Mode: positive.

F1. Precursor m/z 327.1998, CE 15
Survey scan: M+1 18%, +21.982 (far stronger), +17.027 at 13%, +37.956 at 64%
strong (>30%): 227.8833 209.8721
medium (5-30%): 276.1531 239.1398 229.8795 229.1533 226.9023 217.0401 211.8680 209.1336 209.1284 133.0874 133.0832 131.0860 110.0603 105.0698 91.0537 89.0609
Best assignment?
Unknown. RT = 2.3 min

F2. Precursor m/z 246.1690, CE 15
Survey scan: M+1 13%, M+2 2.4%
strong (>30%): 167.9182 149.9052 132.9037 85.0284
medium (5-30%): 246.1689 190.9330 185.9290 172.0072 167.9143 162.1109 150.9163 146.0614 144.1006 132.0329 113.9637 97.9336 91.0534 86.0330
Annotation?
Tentative composition C12H24NO4+. This scan alone may not settle the call. Some main peaks are unassigned, so the spectrum may be mixed. RT = 2.3 min

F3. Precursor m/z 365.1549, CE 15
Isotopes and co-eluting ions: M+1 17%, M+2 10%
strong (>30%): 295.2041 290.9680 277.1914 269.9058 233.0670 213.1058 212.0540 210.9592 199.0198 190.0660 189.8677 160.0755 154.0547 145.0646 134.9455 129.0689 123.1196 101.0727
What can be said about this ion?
Tentative composition C14H30KO8+. This ion alone may not settle the call. Some main peaks are unassigned, so the spectrum may be mixed. RT = 2.3 min

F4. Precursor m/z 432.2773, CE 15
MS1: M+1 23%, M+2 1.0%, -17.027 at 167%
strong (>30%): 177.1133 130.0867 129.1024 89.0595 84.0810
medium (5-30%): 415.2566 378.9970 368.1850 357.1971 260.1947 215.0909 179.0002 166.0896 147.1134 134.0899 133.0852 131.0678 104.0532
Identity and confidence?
The ion is C18H42NO10+. This ion alone may not settle the call. RT = 2.4 min

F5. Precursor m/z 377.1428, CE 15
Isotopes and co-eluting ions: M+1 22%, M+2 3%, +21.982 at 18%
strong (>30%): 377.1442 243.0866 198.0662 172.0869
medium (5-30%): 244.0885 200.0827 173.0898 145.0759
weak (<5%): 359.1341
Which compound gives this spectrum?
Likely Riboflavin, Cc1cc2nc3c(=O)[nH]c(=O)nc-3n(CC(O)C(O)C(O)CO)c2cc1C (C17H20N4O6, [M+H]+). RT = 2.4 min.
Assigned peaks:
- 145.0759 = C9H9N2+
- 172.0869 = C10H10N3+
- 198.0662 = C11H8N3O+
- 359.1341 = C17H19N4O5+ (loss of H2O)
- 377.1442 = C17H21N4O6+ precursor
Structure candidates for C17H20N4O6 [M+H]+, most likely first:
- Riboflavin, Cc1cc2nc3c(=O)[nH]c(=O)nc-3n(CC(O)C(O)C(O)CO)c2cc1C, p=88%
- not listed, p=12%

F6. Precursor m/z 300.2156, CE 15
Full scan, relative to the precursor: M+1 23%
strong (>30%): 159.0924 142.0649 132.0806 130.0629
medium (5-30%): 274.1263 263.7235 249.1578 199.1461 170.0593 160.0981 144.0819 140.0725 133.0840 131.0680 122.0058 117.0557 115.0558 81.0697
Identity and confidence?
Tentative composition C16H30NO4+. This scan alone may not settle the call. RT = 2.4 min

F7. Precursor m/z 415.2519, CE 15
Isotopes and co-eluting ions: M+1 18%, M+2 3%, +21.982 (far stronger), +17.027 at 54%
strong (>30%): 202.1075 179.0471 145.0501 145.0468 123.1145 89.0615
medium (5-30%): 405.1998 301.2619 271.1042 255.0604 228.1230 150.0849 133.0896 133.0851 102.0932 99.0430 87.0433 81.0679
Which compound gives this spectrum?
The ion is C18H39O10+. This scan alone may not settle the call. Some main peaks are unassigned, so the spectrum may be mixed. RT = 2.5 min

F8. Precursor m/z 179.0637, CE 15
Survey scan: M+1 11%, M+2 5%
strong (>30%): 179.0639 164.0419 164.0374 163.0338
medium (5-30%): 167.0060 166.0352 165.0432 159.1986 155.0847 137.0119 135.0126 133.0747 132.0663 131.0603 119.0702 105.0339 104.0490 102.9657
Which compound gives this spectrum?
Tentative composition C9H11N2S+. This spectrum alone may not be enough to confirm it. RT = 2.5 min

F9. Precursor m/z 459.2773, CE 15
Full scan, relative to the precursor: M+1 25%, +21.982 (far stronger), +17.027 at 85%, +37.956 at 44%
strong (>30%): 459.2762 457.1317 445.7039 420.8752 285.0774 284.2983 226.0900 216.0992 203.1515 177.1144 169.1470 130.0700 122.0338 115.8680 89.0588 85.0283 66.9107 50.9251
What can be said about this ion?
Tentative composition C20H43O11+. This ion alone may not settle the call. Some main peaks are unassigned, so the spectrum may be mixed. RT = 2.6 min

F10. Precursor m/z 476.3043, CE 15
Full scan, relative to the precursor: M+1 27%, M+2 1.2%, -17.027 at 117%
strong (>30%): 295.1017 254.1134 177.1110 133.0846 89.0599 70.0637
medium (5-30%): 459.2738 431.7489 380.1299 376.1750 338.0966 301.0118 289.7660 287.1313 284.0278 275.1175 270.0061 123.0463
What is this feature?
Likely decaethylene glycol, OCCOCCOCCOCCOCCOCCOCCOCCOCCOCCO (C20H42O11, [M+NH4]+). Some main peaks are unassigned, so the spectrum may be mixed. RT = 2.6 min

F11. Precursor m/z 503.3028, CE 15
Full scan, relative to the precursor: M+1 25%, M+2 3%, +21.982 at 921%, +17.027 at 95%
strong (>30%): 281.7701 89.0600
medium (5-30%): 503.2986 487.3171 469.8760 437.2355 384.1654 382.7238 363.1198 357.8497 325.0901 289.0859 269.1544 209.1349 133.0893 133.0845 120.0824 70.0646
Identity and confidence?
No confident match or formula. RT = 2.7 min

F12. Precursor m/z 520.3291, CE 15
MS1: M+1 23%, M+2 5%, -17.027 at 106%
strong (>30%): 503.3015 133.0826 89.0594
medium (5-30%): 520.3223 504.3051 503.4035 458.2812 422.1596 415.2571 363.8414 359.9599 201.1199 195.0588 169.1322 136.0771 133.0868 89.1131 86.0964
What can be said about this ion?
Tentative composition C22H50NO12+. RT = 2.7 min

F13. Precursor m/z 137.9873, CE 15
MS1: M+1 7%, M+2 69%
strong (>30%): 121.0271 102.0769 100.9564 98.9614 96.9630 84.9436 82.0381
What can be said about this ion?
Reads as inorganic or metal-containing ion. This scan alone may not settle the call. RT = 2.8 min

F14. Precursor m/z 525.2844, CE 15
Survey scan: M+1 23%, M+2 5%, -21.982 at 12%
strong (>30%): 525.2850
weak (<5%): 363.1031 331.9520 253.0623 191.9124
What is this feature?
Tentative composition C22H46NaO12+. This ion alone may not settle the call. RT = 2.8 min

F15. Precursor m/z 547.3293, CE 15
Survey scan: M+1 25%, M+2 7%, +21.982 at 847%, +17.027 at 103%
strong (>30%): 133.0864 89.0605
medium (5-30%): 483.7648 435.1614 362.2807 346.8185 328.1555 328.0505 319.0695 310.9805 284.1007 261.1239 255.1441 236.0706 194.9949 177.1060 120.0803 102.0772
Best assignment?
No annotation. RT = 2.9 min

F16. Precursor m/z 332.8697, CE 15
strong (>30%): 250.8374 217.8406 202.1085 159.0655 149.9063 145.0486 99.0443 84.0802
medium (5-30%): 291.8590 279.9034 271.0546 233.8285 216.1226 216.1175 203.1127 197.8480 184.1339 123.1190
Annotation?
No annotation. The spectrum may be mixed. RT = 3.0 min

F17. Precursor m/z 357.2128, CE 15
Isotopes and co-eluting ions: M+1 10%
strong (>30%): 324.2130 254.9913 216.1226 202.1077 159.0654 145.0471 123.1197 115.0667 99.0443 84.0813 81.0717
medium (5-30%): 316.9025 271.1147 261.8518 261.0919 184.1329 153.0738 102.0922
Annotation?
No annotation. RT = 3.1 min

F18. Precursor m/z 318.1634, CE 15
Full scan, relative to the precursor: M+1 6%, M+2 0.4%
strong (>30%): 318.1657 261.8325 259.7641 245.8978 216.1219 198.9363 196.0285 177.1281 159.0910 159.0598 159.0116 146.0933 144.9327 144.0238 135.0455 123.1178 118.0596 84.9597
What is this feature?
Unknown. RT = 3.1 min

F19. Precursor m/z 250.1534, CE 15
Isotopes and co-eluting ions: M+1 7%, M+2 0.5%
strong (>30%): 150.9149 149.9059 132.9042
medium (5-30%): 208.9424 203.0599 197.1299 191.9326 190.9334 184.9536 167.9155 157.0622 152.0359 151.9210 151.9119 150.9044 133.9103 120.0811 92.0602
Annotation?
Reads as inorganic or metal-containing ion. This scan alone may not settle the call. RT = 3.1 min

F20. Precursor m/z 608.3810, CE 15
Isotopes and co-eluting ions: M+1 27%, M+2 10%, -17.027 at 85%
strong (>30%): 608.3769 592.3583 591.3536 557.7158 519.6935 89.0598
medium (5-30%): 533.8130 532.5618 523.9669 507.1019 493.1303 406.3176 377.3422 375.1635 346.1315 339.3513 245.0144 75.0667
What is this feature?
Tentative composition C26H58NO14+. This scan alone may not settle the call. Some main peaks are unassigned, so the spectrum may be mixed. RT = 3.2 min

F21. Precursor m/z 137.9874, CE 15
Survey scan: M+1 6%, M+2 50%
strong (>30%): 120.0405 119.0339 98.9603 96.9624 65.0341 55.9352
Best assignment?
Reads as inorganic or metal-containing ion. This scan alone may not settle the call. RT = 3.2 min

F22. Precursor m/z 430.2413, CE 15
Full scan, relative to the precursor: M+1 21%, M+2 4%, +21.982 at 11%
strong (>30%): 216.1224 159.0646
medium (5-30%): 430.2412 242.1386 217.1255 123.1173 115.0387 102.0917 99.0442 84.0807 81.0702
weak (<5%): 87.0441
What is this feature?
Likely COC(=O)CCC(=O)OCCN1C(C)(C)CC(OC(=O)CCC(=O)OC)CC1(C)C (C21H35NO8, [M+H]+). RT = 3.3 min.
Assigned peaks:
- 81.0702 = C6H9+
- 84.0807 = C5H10N+ tetrahydropyridinium (piperidine type)
- 87.0441 = C4H7O2+ (*CCC(=O)OC)
- 99.0442 = C5H7O2+
- 102.0917 = C5H12NO+
- 115.0387 = C5H7O3+ (*C(=O)CCC(=O)OC)
- 123.1173 = C9H15+
- 159.0646 = C7H11O4+ (*CCOC(=O)CCC(=O)OC)
- 216.1224 = C10H18NO4+
- 242.1386 = C12H20NO4+
- 430.2412 = C21H36NO8+ precursor
Structure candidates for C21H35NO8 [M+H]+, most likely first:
- COC(=O)CCC(=O)OCCN1C(C)(C)CC(OC(=O)CCC(=O)OC)CC1(C)C, p=78%
- not listed, p=22%

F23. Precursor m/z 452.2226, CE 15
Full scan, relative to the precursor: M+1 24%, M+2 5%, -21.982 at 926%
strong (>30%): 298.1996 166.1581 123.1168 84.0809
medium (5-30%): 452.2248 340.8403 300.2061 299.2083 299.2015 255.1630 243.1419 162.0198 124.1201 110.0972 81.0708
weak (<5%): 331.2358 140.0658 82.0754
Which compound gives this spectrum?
Likely formula C21H35NO8 ([M+Na]+, ion C21H35NNaO8+). RT = 3.3 min.
Assigned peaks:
- 81.0708 = C6H9+
- 84.0809 = C5H10N+
- 110.0972 = C7H12N+
- 123.1168 = C9H15+
- 166.1581 = C11H20N+
- 452.2248 = C21H35NNaO8+ precursor
Structure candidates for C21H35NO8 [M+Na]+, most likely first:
- COC(=O)CCC(=O)OCCN1C(C)(C)CC(OC(=O)CCC(=O)OC)CC1(C)C, p=52%
- not listed, p=48%

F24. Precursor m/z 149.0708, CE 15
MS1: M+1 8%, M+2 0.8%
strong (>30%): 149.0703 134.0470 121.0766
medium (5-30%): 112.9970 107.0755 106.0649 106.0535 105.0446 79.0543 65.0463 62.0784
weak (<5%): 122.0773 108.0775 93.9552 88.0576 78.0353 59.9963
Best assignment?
Likely formula C8H8N2O ([M+H]+, ion C8H9N2O+). This scan alone may not settle the call. RT = 3.4 min.
Assigned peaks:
- 79.0543 = C6H7+ (loss of C2H2N2O)
- 105.0446 = C6H5N2+ (loss of C2H4O)
- 106.0649 = C7H8N+ (loss of HNCO)
- 121.0766 = C7H9N2+ (loss of CO)
- 134.0470 = C7H6N2O+•
- 149.0703 = C8H9N2O+ precursor
Structure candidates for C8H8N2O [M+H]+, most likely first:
- 5-methoxybenzimidazole, COc1ccc2nc[nH]c2c1, p=18%
- not listed, p=82%

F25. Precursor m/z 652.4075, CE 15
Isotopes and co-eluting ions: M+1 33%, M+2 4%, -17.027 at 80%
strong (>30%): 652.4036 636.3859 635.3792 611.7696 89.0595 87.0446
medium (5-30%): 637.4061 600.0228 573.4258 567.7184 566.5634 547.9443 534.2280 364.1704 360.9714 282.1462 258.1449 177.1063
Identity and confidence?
Tentative composition C28H62NO15+. RT = 3.5 min

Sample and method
Instrument: Waters SYNAPT G2-S
